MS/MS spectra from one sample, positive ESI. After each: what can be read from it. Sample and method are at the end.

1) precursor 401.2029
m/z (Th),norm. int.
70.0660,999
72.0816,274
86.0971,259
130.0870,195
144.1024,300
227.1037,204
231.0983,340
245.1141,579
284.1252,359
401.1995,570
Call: Ranked ion formulas (unconfirmed): C17H29N4O7+ (score 0.55, explains 100%). If right, neutral C17H28N4O7, [M+H]+. Assuming C17H29N4O7+: main product ions: 284.1252 C12H18N3O5+, 245.1141 C10H17N2O5+, 231.0983 C9H15N2O5+, 227.1037 C10H15N2O4+, 144.1024 C7H14NO2+, 130.0870 C6H12NO2+, 86.0971 C5H12N+, 72.0816 C4H10N+, 70.0660 C4H8N+. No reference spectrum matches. tR 5.7 min.

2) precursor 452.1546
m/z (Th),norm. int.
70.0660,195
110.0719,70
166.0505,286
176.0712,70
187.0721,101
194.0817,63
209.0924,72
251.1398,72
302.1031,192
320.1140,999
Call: Neutral losses: C5H8O4 to 320.1140. Low-mass fragments fit 110.0719 C5H8N3+, 70.0660 C4H8N+. Possible markers: 70.0660 (proline immonium). No formula scored well. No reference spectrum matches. tR 5.7 min.

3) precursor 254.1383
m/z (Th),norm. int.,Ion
70.0660,135,C4H8N+ (C9H12O4 lost)
88.0764,318,C4H10NO+ (C9H10O3 lost)
125.0602,163,C7H9O2+ (C6H11NO2 lost)
142.0503,134,C6H8NO3+ (C7H12O lost)
166.0868,143,C9H12NO2+ (C4H8O2 lost)
208.0974,756,C11H14NO3+ (C2H6O lost)
218.0818,195,
236.0923,258,
236.1284,137,C13H18NO3+ (H2O lost)
254.1394,999,C13H20NO4+ (precursor)
Call: Likely formula C13H19NO4 ([M+H]+, ion C13H20NO4+). (p = 0.84). tR 5.6 min.

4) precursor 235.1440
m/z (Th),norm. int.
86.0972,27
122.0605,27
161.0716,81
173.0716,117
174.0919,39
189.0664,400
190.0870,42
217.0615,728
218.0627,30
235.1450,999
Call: Tentative composition C13H19N2O2+. This scan alone may not settle the call. tR 5.6 min.

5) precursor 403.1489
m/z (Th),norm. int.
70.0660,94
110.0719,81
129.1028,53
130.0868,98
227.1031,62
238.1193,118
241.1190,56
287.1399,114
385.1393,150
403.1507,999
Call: Neutral losses: H2O to 385.1393. Low-mass fragments fit 130.0868 C6H12NO2+, 129.1028 C6H13N2O+, 110.0719 C5H8N3+, 70.0660 C4H8N+. Possible markers: 110.0719 (histidine immonium), 70.0660 (proline immonium). Ranked ion formulas (unconfirmed): C19H20N6NaO3+ (score 0.10, explains 97%). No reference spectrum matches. tR 5.6 min.

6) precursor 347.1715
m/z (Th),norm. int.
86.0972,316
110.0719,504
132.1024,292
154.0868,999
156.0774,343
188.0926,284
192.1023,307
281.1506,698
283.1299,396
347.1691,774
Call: Low-mass fragments fit 156.0774 C6H10N3O2+, 154.0868 C8H12NO2+, 132.1024 C6H14NO2+, 110.0719 C5H8N3+, 86.0972 C5H12N+. Possible markers: 110.0719 (histidine immonium), 86.0972 (leucine or isoleucine immonium). Ranked ion formulas (unconfirmed): C17H23N4O4+ (score 0.42, explains 82%). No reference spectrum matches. tR 5.7 min.

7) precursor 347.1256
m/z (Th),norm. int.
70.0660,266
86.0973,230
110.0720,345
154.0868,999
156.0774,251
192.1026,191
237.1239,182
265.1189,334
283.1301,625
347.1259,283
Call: Low-mass fragments fit 156.0774 C6H10N3O2+, 154.0868 C8H12NO2+, 110.0720 C5H8N3+, 86.0973 C5H12N+, 70.0660 C4H8N+. Possible markers: 110.0720 (histidine immonium), 86.0973 (leucine or isoleucine immonium), 70.0660 (proline immonium). No formula scored well. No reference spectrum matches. tR 5.6 min.

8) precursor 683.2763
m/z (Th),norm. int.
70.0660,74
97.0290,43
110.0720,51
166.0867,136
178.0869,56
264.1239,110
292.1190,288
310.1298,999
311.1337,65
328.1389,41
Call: Low-mass fragments fit 110.0720 C5H8N3+, 70.0660 C4H8N+. Ranked ion formulas (unconfirmed): C30H43N4O14+ (score 0.09, explains 100%). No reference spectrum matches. tR 5.7 min.

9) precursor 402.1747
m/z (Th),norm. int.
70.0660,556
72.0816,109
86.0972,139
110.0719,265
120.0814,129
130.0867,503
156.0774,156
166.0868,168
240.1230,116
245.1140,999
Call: Neutral losses: C6H10O5 to 240.1230. Low-mass fragments fit 156.0774 C6H10N3O2+, 130.0867 C6H12NO2+, 120.0814 C8H10N+, 110.0719 C5H8N3+, 86.0972 C5H12N+, 72.0816 C4H10N+, 70.0660 C4H8N+. Possible markers: 110.0719 (histidine immonium), 70.0660 (proline immonium). No formula scored well. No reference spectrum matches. tR 5.6 min.

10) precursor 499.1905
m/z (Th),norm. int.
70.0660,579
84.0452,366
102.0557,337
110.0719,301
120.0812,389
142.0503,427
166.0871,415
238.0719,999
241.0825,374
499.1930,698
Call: Low-mass fragments fit 142.0503 C6H8NO3+, 120.0812 C8H10N+, 110.0719 C5H8N3+, 102.0557 C4H8NO2+, 84.0452 C4H6NO+, 70.0660 C4H8N+. Possible markers: 120.0812 (phenylalanine immonium), 110.0719 (histidine immonium), 84.0452 (glutamate or glutamine fragment). No formula scored well. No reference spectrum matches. tR 5.6 min.

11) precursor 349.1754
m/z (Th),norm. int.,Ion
70.0660,999,C4H8N+
72.0817,318,C4H10N+
86.0973,473,C5H12N+
110.0721,634,
111.0448,442,C6H7O2+
195.1131,673,C10H15N2O2+ (C8H10O3 lost)
301.1196,837,C16H17N2O4+ (C2H8O lost)
331.1309,373,
332.1151,498,
349.1795,600,C18H25N2O5+ (precursor)
Call: Tentative composition C18H25N2O5+. The call may need more than this one scan. (p = 0.54). tR 5.7 min.

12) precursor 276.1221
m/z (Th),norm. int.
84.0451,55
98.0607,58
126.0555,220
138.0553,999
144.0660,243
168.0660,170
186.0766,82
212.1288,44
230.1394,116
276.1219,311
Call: Ranked ion formulas (unconfirmed): C15H18NO4+ (score 0.87, explains 85%). If right, neutral C15H17NO4, [M+H]+. Assuming C15H18NO4+: main product ions: 186.0766 C8H12NO4+, 168.0660 C8H10NO3+, 144.0660 C6H10NO3+, 138.0553 C7H8NO2+, 126.0555 C6H8NO2+, 98.0607 C5H8NO+, 84.0451 C4H6NO+. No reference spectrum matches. tR 5.6 min.

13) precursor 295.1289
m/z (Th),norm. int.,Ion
70.0659,66,C4H8N+
86.0970,36,C5H12N+
110.0718,35,
150.0918,504,C9H12NO+ (C5H7NO4 lost)
166.0867,129,C9H12NO2+ (C5H7NO3 lost)
233.1292,314,C13H17N2O2+ (CH2O3 lost)
249.1255,49,C13H17N2O3+ (CH2O2 lost)
249.1606,48,
277.1178,197,
295.1310,999,C14H19N2O5+ (precursor)
Call: Likely formula C14H18N2O5 ([M+H]+, ion C14H19N2O5+). (p = 0.81). tR 5.7 min.

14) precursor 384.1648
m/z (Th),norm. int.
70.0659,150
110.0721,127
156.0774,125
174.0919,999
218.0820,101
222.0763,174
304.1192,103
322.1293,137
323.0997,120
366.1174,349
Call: Low-mass fragments fit 156.0774 C6H10N3O2+, 110.0721 C5H8N3+, 70.0659 C4H8N+. No formula scored well. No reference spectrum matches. tR 5.6 min.

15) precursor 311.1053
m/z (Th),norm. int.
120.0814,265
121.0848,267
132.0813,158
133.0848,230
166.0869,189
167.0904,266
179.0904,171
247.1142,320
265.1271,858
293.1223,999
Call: Low-mass fragments fit 132.0813 C9H10N+, 120.0814 C8H10N+. Possible markers: 120.0814 (phenylalanine immonium). No formula scored well. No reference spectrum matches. tR 5.7 min.

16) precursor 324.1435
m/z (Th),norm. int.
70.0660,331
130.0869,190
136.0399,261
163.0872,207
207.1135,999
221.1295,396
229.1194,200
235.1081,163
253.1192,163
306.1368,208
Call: Tentative composition C16H22NO6+. The call may need more than this one scan. tR 5.6 min.

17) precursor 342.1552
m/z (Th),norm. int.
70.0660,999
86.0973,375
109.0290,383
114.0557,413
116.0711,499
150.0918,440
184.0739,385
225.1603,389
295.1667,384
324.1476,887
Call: Low-mass fragments fit 150.0918 C9H12NO+, 116.0711 C5H10NO2+, 114.0557 C5H8NO2+, 109.0290 C6H5O2+, 86.0973 C5H12N+, 70.0660 C4H8N+. Possible markers: 70.0660 (proline immonium). No formula scored well. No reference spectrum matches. tR 5.6 min.

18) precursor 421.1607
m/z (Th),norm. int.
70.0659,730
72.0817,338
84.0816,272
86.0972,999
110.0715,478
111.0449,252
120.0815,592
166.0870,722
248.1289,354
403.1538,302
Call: Low-mass fragments fit 120.0815 C8H10N+, 111.0449 C6H7O2+, 110.0715 C5H8N3+, 86.0972 C5H12N+, 84.0816 C5H10N+, 72.0817 C4H10N+, 70.0659 C4H8N+. Possible markers: 120.0815 (phenylalanine immonium), 110.0715 (histidine immonium), 86.0972 (leucine or isoleucine immonium). No formula scored well. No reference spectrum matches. tR 5.6 min.

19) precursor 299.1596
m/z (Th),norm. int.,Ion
70.0660,218,C4H8N+
81.0343,94,C5H5O+
86.0973,85,C5H12N+
126.0556,118,C6H8NO2+ (C8H15NO3 lost)
181.0977,77,C9H13N2O2+ (C5H10O3 lost)
182.1011,153,
210.0957,101,
281.1195,118,
281.1524,191,
299.1630,999,C14H23N2O5+ (precursor)
Call: Tentative composition C14H23N2O5+. This ion alone may not settle the call. (p = 0.85). tR 5.7 min.

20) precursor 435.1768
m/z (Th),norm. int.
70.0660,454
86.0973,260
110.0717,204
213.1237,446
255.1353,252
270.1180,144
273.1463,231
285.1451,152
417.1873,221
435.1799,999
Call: Low-mass fragments fit 110.0717 C5H8N3+, 86.0973 C5H12N+, 70.0660 C4H8N+. Possible markers: 110.0717 (histidine immonium), 86.0973 (leucine or isoleucine immonium), 70.0660 (proline immonium). Ranked ion formulas (unconfirmed): C21H27N2O8+ (score 0.11, explains 84%). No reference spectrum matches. tR 5.6 min.

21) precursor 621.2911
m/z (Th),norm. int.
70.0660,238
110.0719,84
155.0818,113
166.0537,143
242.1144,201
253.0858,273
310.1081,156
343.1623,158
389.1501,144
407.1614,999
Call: Low-mass fragments fit 110.0719 C5H8N3+, 70.0660 C4H8N+. Possible markers: 70.0660 (proline immonium). No formula scored well. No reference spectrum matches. tR 5.6 min.

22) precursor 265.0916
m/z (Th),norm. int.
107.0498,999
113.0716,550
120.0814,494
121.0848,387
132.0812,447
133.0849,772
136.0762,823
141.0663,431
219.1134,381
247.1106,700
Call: Low-mass fragments fit 141.0663 C6H9N2O2+, 113.0716 C5H9N2O+, 107.0498 C7H7O+. No formula scored well. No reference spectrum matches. tR 5.6 min.

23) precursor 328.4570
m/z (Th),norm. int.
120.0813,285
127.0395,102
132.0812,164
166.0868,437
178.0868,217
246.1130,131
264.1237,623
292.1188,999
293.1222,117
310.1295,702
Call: Low-mass fragments fit 127.0395 C6H7O3+, 120.0813 C8H10N+. Possible markers: 120.0813 (phenylalanine immonium). No formula scored well. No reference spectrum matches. tR 5.7 min.

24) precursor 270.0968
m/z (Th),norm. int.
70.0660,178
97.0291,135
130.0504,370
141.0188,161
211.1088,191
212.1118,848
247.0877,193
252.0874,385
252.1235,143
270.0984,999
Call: Tentative composition C12H16NO6+. This ion alone may not settle the call. tR 5.7 min.

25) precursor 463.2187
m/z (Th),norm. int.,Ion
70.0660,460,C4H8N+
72.0816,113,C4H10N+
86.0973,171,C5H12N+
90.0557,519,C3H8NO2+
110.0718,173,C5H8N3+
120.0814,135,C8H10N+
166.0871,188,C9H12NO2+
181.0979,524,C9H13N2O2+
199.1078,154,C9H15N2O3+
209.0929,999,C10H13N2O3+
Call: Likely formula C22H30N4O7 ([M+H]+, ion C22H31N4O7+). (p = 0.78). tR 5.7 min.

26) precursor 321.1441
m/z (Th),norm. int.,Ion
70.0659,94,C4H8N+
111.0447,114,C6H7O2+
137.0602,120,C8H9O2+ (C8H12N2O3 lost)
150.0554,152,C8H8NO2+ (C8H13NO3 lost)
166.0503,130,C8H8NO3+ (C8H13NO2 lost)
167.0542,143,
168.0661,143,C8H10NO3+ (C8H11NO2 lost)
179.0702,128,C10H11O3+ (C6H10N2O2 lost)
303.1350,76,C16H19N2O4+ (H2O lost)
321.1454,999,C16H21N2O5+ (precursor)
Call: Tentative composition C16H21N2O5+. (p = 0.53). tR 5.7 min.

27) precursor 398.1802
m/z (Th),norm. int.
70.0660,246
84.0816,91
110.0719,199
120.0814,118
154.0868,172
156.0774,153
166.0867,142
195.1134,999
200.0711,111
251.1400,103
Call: Low-mass fragments fit 156.0774 C6H10N3O2+, 154.0868 C8H12NO2+, 120.0814 C8H10N+, 110.0719 C5H8N3+, 84.0816 C5H10N+, 70.0660 C4H8N+. Possible markers: 110.0719 (histidine immonium), 70.0660 (proline immonium). No formula scored well. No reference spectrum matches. tR 5.6 min.

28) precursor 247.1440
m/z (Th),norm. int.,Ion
70.0659,66,C4H8N+ (C10H11NO2 lost)
72.0816,100,C4H10N+ (C10H9NO2 lost)
86.0972,125,C5H12N+ (C9H7NO2 lost)
97.0291,61,C5H5O2+ (C9H14N2 lost)
107.0497,57,C7H7O+ (C7H12N2O lost)
156.0776,55,
181.0977,94,C9H13N2O2+ (C5H6 lost)
219.1134,42,C12H15N2O2+ (C2H4 lost)
230.0462,39,
247.1440,999,C14H19N2O2+ (precursor)
Call: Tentative composition C14H19N2O2+. The call may need more than this one scan. (p = 0.72). tR 5.7 min.

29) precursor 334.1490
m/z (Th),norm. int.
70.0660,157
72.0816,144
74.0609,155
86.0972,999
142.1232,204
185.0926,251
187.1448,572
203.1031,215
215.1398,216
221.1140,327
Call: Low-mass fragments fit 142.1232 C8H16NO+, 86.0972 C5H12N+, 74.0609 C3H8NO+, 72.0816 C4H10N+, 70.0660 C4H8N+. Possible markers: 86.0972 (leucine or isoleucine immonium), 70.0660 (proline immonium). No formula scored well. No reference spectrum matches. tR 5.6 min.

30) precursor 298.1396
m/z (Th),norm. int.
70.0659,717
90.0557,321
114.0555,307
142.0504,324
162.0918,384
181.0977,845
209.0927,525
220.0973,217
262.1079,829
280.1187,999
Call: Low-mass fragments fit 142.0504 C6H8NO3+, 114.0555 C5H8NO2+, 90.0557 C3H8NO2+, 70.0659 C4H8N+. Possible markers: 70.0659 (proline immonium). No formula scored well. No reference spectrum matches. tR 5.6 min.

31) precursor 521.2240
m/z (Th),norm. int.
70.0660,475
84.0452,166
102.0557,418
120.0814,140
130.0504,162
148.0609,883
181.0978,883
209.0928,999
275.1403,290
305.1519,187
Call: Low-mass fragments fit 130.0504 C5H8NO3+, 120.0814 C8H10N+, 102.0557 C4H8NO2+, 84.0452 C4H6NO+, 70.0660 C4H8N+. Possible markers: 84.0452 (glutamate or glutamine fragment), 70.0660 (proline immonium). Ranked ion formulas (unconfirmed): C24H33N4O9+ (score 0.31, explains 97%). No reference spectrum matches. tR 5.7 min.

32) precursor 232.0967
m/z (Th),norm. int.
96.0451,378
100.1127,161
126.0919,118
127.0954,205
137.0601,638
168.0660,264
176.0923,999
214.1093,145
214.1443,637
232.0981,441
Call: Tentative composition C13H14NO3+. The call may need more than this one scan. tR 5.7 min.

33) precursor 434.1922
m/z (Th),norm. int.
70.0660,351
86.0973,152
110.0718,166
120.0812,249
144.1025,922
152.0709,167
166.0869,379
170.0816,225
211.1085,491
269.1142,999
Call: Ranked ion formulas (unconfirmed): C21H28N3O7+ (score 0.54, explains 92%). If right, neutral C21H27N3O7, [M+H]+. Assuming C21H28N3O7+: peaks explained: 269.1142 C12H17N2O5+, 211.1085 C10H15N2O3+, 170.0816 C8H12NO3+, 166.0869 C9H12NO2+, 152.0709 C8H10NO2+, 144.1025 C7H14NO2+, 120.0812 C8H10N+, 110.0718 C5H8N3+, 86.0973 C5H12N+, 70.0660 C4H8N+. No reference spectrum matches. tR 5.6 min.

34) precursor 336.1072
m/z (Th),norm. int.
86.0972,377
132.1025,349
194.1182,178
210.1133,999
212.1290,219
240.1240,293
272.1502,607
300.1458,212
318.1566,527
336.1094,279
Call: Low-mass fragments fit 132.1025 C6H14NO2+, 86.0972 C5H12N+. Possible markers: 86.0972 (leucine or isoleucine immonium). No formula scored well. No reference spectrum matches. tR 5.7 min.

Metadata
Source given for the study: cereal vinegar sediment (food)
Acquired on: Q Exactive HF-X
Study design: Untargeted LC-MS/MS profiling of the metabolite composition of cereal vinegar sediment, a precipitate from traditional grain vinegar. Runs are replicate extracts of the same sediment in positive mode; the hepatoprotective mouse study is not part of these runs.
Extract: 80% methanol
Material: cereal vinegar sediment
Method: positive mode, HSS T3, Q Exactive HF-X
Study: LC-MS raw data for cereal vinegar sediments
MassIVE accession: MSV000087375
